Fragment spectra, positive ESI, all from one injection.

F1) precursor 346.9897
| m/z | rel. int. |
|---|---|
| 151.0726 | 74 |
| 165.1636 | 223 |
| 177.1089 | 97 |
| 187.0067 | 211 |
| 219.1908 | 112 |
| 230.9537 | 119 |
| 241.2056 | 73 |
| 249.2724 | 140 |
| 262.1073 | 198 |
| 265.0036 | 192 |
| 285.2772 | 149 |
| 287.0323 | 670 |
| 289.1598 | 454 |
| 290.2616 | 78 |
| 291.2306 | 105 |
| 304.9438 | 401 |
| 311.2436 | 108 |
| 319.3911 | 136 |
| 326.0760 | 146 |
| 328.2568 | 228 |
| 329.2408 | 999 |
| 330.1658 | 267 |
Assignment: Neutral losses: C3H6 to 304.9438. No confident formula. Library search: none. Observed at 5175 s.

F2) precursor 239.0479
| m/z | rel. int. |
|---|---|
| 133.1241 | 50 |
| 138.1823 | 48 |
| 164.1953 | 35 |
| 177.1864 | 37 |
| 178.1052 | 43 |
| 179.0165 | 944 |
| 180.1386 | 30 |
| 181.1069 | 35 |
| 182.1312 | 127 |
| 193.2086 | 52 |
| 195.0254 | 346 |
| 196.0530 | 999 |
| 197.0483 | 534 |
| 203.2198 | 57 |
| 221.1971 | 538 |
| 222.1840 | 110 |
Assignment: Likely inorganic or metal-containing ion. This scan alone may not settle the call. Estimated probability 0.58. Observed at 5186 s.

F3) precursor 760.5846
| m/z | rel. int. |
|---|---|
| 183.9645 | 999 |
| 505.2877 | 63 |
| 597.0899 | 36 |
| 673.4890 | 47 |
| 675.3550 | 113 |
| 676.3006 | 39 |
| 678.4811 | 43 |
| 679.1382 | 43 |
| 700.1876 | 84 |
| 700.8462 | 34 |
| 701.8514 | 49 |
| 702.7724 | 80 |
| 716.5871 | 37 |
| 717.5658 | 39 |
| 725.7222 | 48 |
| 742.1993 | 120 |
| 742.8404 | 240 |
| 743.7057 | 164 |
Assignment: Tentatively the lipid PC 34:1 (C42H82NO8P, [M+H]+). Estimated probability 0.58. Observed at 5203 s.

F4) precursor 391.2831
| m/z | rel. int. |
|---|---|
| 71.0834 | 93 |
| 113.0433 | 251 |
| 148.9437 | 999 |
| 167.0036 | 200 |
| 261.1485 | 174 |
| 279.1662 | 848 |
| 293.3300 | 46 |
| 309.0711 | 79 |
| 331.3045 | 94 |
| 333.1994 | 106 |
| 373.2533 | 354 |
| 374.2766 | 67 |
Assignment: Best ion formula, uncertain: C24H39O4+. Some main peaks are unassigned, so the spectrum may be mixed. Observed at 5227 s.

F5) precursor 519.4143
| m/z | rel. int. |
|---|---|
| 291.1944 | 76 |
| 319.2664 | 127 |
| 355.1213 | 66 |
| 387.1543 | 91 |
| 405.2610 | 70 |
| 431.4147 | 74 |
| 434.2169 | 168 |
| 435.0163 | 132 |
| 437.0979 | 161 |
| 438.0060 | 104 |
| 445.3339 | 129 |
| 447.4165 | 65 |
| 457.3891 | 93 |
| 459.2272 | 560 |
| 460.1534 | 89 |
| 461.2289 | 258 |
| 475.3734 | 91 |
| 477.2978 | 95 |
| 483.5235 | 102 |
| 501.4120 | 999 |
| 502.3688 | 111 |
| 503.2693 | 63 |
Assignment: Best ion formula, uncertain: C31H55N2O4+. Observed at 5234 s.

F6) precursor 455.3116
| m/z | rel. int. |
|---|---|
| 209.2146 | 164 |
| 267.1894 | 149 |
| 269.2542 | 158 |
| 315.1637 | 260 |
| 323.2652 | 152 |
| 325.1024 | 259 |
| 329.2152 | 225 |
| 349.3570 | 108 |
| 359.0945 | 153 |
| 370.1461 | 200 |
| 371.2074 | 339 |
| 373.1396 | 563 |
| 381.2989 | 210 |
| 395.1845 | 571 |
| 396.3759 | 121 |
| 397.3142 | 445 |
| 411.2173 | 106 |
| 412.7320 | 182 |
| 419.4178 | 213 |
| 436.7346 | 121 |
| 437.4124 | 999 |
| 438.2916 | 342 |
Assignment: No confident formula. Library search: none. Observed at 5268 s.

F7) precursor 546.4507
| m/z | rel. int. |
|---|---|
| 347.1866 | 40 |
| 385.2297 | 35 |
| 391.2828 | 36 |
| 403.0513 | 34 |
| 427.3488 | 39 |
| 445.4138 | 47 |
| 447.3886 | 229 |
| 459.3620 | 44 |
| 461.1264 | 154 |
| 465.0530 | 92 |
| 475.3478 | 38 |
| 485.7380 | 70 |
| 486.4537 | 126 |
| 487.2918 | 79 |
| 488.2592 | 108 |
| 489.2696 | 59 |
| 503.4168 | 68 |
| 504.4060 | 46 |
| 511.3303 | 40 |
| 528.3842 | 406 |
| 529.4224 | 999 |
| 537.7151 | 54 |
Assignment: Best ion formula, uncertain: C34H60NO4+. Observed at 5272 s.

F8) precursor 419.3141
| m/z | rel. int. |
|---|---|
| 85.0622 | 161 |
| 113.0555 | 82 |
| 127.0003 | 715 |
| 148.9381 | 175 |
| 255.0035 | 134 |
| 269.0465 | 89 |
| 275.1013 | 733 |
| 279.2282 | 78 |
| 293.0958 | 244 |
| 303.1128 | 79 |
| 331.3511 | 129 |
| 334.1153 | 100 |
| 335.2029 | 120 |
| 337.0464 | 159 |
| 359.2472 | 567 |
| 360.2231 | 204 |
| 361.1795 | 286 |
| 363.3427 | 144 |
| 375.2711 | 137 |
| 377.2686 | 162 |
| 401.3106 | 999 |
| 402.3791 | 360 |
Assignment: Neutral losses: C3H6 to 377.2686. Best ion formula, uncertain: C26H43O4+. Some main peaks are unassigned, so the spectrum may be mixed. Observed at 5297 s.

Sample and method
Source: Homo sapiens
Acquired on: LTQ Orbitrap Velos
Study design: Human Calu-3 2B4 lung cells were mock-treated or infected with MERS-CoV variants (icMERS, RFP-reporter, and deletion mutants delta16, delta35, delta4b) and sampled over a time course. Lipid extracts were analysed to study the host lipidome response to infection.
Run details: treatment: MERS-CoV expressing RFP infection; time: 24 hours; material: Calu-3 2B4 cells; method: lipidomics, positive mode
Project: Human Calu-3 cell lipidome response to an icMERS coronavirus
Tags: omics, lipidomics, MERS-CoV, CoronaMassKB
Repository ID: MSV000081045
